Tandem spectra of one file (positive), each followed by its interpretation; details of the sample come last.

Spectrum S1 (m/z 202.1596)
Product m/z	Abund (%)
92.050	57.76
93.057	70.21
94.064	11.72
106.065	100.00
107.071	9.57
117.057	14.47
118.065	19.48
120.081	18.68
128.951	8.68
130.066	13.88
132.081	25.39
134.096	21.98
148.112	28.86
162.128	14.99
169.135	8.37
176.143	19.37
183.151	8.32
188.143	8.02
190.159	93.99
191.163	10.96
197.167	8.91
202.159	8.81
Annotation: C14H20N+; most likely C14H19N as [M+H]+. No structure assigned. Likely class: Pyridines and derivatives. tR 412 s.
Peak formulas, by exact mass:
- 118.065 = C8H8N+ (C6H12 lost)
- 106.065 = C7H8N+ (C7H12 lost)
- 94.064 = C6H8N+ (C8H12 lost)
- 92.050 = C6H6N+ (C8H14 lost)

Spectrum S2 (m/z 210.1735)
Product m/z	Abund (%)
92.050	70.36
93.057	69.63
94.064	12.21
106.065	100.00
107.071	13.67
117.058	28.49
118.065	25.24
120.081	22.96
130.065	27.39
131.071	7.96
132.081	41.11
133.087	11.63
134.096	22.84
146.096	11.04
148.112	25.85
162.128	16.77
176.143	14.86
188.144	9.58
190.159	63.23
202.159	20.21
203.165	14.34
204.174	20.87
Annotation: No formula scored well. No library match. tR 412 s.

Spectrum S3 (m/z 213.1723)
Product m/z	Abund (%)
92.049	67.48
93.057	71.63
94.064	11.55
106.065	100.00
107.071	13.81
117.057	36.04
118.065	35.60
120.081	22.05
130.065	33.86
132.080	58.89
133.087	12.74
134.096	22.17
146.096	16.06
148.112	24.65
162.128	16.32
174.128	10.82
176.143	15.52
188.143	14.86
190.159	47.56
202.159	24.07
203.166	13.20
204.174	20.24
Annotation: No formula scored well. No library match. tR 413 s.

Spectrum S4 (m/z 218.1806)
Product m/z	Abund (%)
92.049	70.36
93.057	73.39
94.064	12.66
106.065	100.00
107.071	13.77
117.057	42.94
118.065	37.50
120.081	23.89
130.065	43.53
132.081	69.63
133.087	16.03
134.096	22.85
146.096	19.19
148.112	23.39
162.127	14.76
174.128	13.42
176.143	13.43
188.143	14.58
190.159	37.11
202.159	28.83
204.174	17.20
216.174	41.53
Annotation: No formula scored well. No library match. tR 414 s.

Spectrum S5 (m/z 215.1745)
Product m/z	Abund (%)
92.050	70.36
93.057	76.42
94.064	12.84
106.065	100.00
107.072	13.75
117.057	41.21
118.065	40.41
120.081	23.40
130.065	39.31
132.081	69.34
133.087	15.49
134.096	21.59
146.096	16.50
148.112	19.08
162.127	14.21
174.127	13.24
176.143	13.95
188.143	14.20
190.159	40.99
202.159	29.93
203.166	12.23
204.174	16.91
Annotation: Tentative composition C11H23N2O2+. tR 414 s.
Peak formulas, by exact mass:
- 118.065 = C8H8N+ (C3H15NO2 lost)
- 106.065 = C7H8N+ (C4H15NO2 lost)
- 94.064 = C6H8N+ (C5H15NO2 lost)
- 92.050 = C6H6N+ (C5H17NO2 lost)

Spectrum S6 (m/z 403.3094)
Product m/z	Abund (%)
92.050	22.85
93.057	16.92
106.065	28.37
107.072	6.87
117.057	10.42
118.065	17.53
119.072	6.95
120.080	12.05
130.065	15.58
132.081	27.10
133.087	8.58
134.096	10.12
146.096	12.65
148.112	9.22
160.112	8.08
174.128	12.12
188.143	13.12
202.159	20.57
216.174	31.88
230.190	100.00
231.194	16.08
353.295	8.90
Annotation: Tentative composition C28H39N2+. This ion alone may not settle the call. tR 418 s.
Peak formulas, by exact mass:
- 353.295 = C24H37N2+ (C4H2 lost)
- 118.065 = C8H8N+
- 106.065 = C7H8N+
- 92.050 = C6H6N+

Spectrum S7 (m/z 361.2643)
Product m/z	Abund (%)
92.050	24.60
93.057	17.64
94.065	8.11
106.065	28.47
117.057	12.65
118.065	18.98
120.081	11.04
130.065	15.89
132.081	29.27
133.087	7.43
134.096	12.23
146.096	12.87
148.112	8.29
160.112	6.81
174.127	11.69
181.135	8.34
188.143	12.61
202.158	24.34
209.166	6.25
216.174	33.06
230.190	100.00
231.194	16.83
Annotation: By mass alone: 118.065 C8H8N+, 106.065 C7H8N+, 94.065 C6H8N+, 92.050 C6H6N+. Formula candidates: C25H33N2+ (92% of fragment height). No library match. tR 418 s.

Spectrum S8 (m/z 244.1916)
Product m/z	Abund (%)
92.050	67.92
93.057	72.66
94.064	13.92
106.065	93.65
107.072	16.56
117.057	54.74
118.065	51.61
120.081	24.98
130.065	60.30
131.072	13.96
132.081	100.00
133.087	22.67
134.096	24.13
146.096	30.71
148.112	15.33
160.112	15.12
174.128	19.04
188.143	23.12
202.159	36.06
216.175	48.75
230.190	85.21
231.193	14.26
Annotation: C13H26NO3+; most likely C13H25NO3 as [M+H]+. No structure assigned. A better scan would help confirm this. tR 419 s.
Peak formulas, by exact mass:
- 118.065 = C8H8N+ (C5H18O3 lost)
- 106.065 = C7H8N+ (C6H18O3 lost)
- 94.064 = C6H8N+ (C7H18O3 lost)
- 92.050 = C6H6N+ (C7H20O3 lost)
Possible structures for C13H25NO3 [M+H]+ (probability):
- 13-amino-13-oxotridecanoic acid, NC(=O)CCCCCCCCCCCC(=O)O (in silico), p=0.17
- none of these, p=0.83

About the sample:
Species: Xestospongia (sponge)
Preparation in this study: Freeze-dried sponge tissue extracted in dichloromethane-methanol 1:1, resuspended in methanol; C18 reversed-phase UPLC, Bruker ImpactII Qq-TOF, positive ESI, data-dependent MS/MS.
Run details: setting: Solomon Islands; material: frozen sponge tissue; method: C18 reversed phase, positive ESI, Bruker ImpactII Qq-TOF; extract: dichloromethane-methanol (1:1)
Study: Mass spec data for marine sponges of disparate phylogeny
Keywords: Marine sponge, Natural products
